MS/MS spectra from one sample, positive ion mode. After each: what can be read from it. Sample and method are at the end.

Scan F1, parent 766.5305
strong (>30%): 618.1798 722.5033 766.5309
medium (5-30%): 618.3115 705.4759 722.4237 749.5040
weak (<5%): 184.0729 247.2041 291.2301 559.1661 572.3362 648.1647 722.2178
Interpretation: Ion formula probably C39H76NO13+. A better scan would help confirm this. Confidence 0.69. It comes off at 1.3 min.
Peak assignments: m/z 766.5309 precursor | m/z 749.5040 C39H73O13+ (loss of NH3) | m/z 722.5033 C37H72NO12+ (loss of C2H4O) | m/z 705.4759 C37H69O12+ (loss of C2H7NO) | m/z 291.2301 C19H31O2+

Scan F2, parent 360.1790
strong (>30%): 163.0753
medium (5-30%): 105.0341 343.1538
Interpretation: Tentatively Di(propylene glycol) dibenzoate, CC(COCC(C)OC(=O)c1ccccc1)OC(=O)c1ccccc1 or a related isomer (C20H22O5, [M+NH4]+). Confidence 0.64. It comes off at 1.0 min.
Peak assignments: m/z 343.1538 C20H23O5+ (loss of NH3) | m/z 163.0753 C10H11O2+ | m/z 105.0341 C7H5O+
Ranked candidates for C20H22O5 [M+NH4]+: Di(propylene glycol) dibenzoate, CC(COCC(C)OC(=O)c1ccccc1)OC(=O)c1ccccc1, p=0.29 | 2-(2-benzoyloxypropoxy)propyl benzoate, CC(COC(=O)c1ccccc1)OCC(C)OC(=O)c1ccccc1, p=0.10 | 2-(1-benzoyloxypropan-2-yloxy)propyl benzoate, CC(COC(=O)c1ccccc1)OC(C)COC(=O)c1ccccc1, p=0.08 | 3-(3-benzoyloxypropoxy)propyl benzoate, O=C(OCCCOCCCOC(=O)c1ccccc1)c1ccccc1, p=0.07 | something else, p=0.46

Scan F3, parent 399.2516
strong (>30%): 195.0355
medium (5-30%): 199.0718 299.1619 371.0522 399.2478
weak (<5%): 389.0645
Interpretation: Ion formula probably C18H40O7P+. A better scan would help confirm this. It comes off at 1.2 min.

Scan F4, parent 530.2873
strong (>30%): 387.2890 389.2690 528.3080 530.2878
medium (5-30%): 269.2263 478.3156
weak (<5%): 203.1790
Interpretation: Ion formula probably C26H45NO8P+. A better scan would help confirm this. Confidence 0.88. It comes off at 1.4 min.
Peak assignments: m/z 530.2878 precursor | m/z 389.2690 C24H37O4+ | m/z 387.2890 C25H39O3+ | m/z 269.2263 C20H29+ | m/z 203.1790 C15H23+

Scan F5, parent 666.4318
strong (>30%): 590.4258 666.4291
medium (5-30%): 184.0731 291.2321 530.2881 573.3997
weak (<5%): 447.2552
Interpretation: Ion formula probably C33H65NO10P+. It comes off at 1.4 min.

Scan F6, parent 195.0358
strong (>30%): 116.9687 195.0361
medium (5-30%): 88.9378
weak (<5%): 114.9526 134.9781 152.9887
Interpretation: Reads as inorganic or metal-containing ion. Confidence 0.80. It comes off at 0.9 min.

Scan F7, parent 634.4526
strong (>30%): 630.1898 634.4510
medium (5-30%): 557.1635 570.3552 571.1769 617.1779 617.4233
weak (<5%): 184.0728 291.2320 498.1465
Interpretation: The ion is C33H64NO10+. A better scan would help confirm this. It comes off at 1.4 min.

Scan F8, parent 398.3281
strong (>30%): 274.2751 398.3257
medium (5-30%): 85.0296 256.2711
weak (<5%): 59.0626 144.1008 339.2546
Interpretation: Ranked ion formulas (unconfirmed): C23H44NO4+ (score 0.36, explains 62%). Fragments with one fitting formula: 85.0296 C4H5O2+. It comes off at 1.1 min.

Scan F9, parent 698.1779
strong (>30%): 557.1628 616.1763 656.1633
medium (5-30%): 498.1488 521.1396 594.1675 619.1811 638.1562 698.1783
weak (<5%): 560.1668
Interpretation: Mass differences fit C2H4O2 to 638.1562, C2H8NO4P to 557.1628. It comes off at 1.1 min.

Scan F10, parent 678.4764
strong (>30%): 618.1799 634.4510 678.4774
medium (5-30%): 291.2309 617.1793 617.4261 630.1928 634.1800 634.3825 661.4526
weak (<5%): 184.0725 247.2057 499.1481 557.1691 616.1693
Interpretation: Ion formula probably C35H68NO11+. A better scan would help confirm this. Confidence 0.88. It comes off at 1.4 min.
Peak assignments: m/z 678.4774 precursor | m/z 661.4526 C35H65O11+ (loss of NH3) | m/z 634.4510 C33H64NO10+ (loss of C2H4O) | m/z 617.4261 C33H61O10+ (loss of C2H7NO) | m/z 291.2309 C19H31O2+

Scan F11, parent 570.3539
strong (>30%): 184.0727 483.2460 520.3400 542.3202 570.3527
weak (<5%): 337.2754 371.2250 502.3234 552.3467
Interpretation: Ion formula probably C30H53NO7P+. A better scan would help confirm this. It comes off at 1.4 min.

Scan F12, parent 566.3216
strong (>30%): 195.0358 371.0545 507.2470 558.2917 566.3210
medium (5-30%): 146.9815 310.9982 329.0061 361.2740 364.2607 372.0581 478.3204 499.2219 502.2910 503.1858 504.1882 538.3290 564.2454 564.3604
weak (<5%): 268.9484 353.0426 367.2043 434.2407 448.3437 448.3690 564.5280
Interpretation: The ion is C28H50NNaO7P+. A better scan would help confirm this. It comes off at 1.3 min.

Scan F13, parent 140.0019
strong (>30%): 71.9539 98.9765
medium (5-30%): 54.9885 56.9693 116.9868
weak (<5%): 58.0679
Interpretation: Reads as inorganic or metal-containing ion. Confidence 0.80. It comes off at 1.0 min.

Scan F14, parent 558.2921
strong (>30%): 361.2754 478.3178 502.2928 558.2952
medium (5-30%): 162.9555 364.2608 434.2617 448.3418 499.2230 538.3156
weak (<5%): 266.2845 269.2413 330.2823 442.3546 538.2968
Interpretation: Ion formula probably C26H50KNO7P+. Another ion of the same compound would help confirm this. It comes off at 1.2 min.

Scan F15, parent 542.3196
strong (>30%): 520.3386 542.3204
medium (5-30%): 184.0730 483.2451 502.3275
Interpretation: The ion is C26H50NNaO7P+. It comes off at 1.4 min.

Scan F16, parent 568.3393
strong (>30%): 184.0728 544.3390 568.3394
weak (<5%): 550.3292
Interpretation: Tentatively the lipid LPC 22:6 (C30H50NO7P, [M+H]+). Confidence 0.52. It comes off at 1.2 min.
Peak assignments: m/z 568.3394 precursor | m/z 550.3292 C30H49NO6P+ (loss of H2O) | m/z 184.0728 C5H15NO4P+

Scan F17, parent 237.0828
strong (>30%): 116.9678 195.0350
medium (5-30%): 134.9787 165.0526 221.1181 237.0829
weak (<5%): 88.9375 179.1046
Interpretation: Probably not a sample metabolite as such: calcium adduct ion, CaC8H21O3S+. Confidence 0.93. It comes off at 0.9 min.

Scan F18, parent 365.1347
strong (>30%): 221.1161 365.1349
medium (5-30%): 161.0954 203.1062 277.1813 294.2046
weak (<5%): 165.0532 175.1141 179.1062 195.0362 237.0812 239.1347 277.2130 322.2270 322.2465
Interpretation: Ion formula probably C20H22NaO5+. Another ion of the same compound would help confirm this. It comes off at 0.9 min.

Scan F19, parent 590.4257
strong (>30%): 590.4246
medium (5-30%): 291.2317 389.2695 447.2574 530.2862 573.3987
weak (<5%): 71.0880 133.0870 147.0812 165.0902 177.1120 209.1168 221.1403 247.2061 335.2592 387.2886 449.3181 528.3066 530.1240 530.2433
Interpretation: Ion C31H60NO9+, likely [M+NH4]+ of C31H56O9; structure open. A better scan would help confirm this. Confidence 0.71. It comes off at 1.4 min.
Peak assignments: m/z 590.4246 precursor | m/z 573.3987 C31H57O9+ (loss of NH3) | m/z 447.2574 C22H39O9+ | m/z 291.2317 C19H31O2+ | m/z 247.2061 C17H27O+ | m/z 209.1168 C12H17O3+ | m/z 165.0902 C10H13O2+
Ranked candidates for C31H56O9 [M+NH4]+: CCCCCCCCCc1ccc(OCCOCCOCCOCCOCCOCCOCCOCCO)cc1, p=0.28 | CCCCCCC(C)(C)c1ccc(OCCOCCOCCOCCOCCOCCOCCOCCO)cc1, p=0.05 | CCCCC(CCCC)c1ccc(OCCOCCOCCOCCOCCOCCOCCOCCO)cc1, p=0.03 | something else, p=0.64

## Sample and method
Source: Rattus norvegicus
Preparation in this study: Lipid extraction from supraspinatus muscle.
Setting: left shoulder
Time: 60 days after surgery
Health: rotator cuff tear
Material: supraspinatus muscle
Title: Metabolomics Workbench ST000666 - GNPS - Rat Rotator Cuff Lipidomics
Keywords: Metabolomics Workbench, ST000666, MS analysis
